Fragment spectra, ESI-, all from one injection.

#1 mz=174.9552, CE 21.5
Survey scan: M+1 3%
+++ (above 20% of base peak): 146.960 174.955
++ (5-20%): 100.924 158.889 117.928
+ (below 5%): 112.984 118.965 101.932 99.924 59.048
Reads as inorganic or metal-containing ion. (p = 0.80). Observed at 885 s.

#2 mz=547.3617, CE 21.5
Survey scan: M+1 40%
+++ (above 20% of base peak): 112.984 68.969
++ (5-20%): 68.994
Best ion formula, uncertain: C30H52NaO7-. This ion alone may not settle the call. Observed at 886 s.

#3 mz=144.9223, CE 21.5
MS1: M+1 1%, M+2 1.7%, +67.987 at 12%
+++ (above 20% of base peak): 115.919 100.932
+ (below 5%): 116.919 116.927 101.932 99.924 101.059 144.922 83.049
Reads as inorganic or metal-containing ion. (p = 0.80). Observed at 888 s.

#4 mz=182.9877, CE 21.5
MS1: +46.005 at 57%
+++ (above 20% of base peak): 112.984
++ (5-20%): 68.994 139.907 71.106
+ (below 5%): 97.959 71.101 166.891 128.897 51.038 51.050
Reads as inorganic or metal-containing ion. (p = 0.80). Observed at 889 s.

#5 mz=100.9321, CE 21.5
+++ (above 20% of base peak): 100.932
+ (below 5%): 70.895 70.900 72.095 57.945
Reads as inorganic or metal-containing ion. (p = 0.65). Observed at 889 s.

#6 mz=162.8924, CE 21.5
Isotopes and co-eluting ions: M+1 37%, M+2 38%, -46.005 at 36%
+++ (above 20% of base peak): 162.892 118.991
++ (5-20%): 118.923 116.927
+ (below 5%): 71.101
Reads as inorganic or metal-containing ion. A better scan would help confirm this. (p = 0.78). Observed at 889 s.

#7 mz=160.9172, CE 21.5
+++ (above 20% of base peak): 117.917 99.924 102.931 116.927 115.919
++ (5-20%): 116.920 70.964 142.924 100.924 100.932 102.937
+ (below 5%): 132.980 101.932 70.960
Reads as inorganic or metal-containing ion. (p = 0.80) The spectrum may be mixed. Observed at 890 s.

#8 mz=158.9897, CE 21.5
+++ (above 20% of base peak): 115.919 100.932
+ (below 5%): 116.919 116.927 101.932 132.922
Reads as inorganic or metal-containing ion. (p = 0.80) The spectrum may be mixed. Observed at 890 s.

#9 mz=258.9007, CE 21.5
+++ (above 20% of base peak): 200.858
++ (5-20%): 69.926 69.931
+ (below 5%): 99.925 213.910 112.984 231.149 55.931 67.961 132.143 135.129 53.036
Reads as inorganic or metal-containing ion. (p = 0.80). Observed at 890 s.

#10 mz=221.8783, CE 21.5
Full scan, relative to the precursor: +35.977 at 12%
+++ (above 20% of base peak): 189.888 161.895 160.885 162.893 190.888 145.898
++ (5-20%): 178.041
Reads as inorganic or metal-containing ion. (p = 0.80). Observed at 891 s.

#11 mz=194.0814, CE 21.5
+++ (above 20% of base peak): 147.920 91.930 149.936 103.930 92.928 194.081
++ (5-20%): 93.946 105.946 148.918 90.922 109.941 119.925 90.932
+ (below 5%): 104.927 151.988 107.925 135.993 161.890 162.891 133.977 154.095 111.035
Reads as inorganic or metal-containing ion. (p = 0.80) The spectrum may be mixed. Observed at 891 s.

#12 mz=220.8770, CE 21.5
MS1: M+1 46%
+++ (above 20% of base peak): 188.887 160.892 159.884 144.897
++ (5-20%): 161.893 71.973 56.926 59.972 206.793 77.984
Reads as inorganic or metal-containing ion. (p = 0.80). Observed at 891 s.

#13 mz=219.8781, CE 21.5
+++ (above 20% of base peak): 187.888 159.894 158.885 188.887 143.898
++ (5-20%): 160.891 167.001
Reads as inorganic or metal-containing ion. (p = 0.80). Observed at 891 s.

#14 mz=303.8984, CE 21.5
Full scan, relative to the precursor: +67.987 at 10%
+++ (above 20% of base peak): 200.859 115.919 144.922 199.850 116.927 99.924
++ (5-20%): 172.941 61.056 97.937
Reads as inorganic or metal-containing ion. (p = 0.80). Observed at 892 s.

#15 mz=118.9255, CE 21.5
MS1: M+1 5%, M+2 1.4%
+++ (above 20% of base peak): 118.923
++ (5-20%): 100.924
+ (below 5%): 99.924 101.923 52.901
Reads as inorganic or metal-containing ion. (p = 0.80). Observed at 892 s.

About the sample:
Species: Solanum lycopersicum
Mass spectrometer: Thermo Q Exactive Plus Orbitrap
Study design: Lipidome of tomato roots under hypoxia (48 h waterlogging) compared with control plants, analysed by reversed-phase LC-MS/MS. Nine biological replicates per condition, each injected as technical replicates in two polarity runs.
Sample metadata: material: roots; strain: Moneymaker; treatment: control (no waterlogging); extract: isopropanol/chloroform/methanol lipid extraction; method: C30 reversed phase, negative mode
Dataset: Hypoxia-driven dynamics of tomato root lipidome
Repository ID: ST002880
